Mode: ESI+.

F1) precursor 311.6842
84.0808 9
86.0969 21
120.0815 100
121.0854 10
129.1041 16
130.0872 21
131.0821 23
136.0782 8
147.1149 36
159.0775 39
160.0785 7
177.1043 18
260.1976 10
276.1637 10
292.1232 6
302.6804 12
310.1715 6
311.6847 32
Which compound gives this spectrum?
Fragments with one fitting formula: 86.0969 C5H12N+, 84.0808 C5H10N+. Elutes at 134 s.

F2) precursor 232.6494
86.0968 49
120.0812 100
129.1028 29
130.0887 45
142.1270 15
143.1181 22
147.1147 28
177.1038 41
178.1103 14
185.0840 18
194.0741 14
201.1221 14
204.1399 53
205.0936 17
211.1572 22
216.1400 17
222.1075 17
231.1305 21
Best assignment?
No confident match or formula. Elutes at 136 s.

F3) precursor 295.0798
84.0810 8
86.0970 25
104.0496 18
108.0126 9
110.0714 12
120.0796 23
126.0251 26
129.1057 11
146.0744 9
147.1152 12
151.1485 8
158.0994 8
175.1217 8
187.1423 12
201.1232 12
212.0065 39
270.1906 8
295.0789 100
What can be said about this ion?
Fragments with one fitting formula: 86.0970 C5H12N+, 84.0810 C5H10N+. Elutes at 148 s.

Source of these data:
Species: Mus musculus
MS platform: maXis
Preparation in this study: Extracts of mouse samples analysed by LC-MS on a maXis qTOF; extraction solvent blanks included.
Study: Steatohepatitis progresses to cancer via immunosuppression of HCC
Tags: HCC, NAFLD, NASH
MassIVE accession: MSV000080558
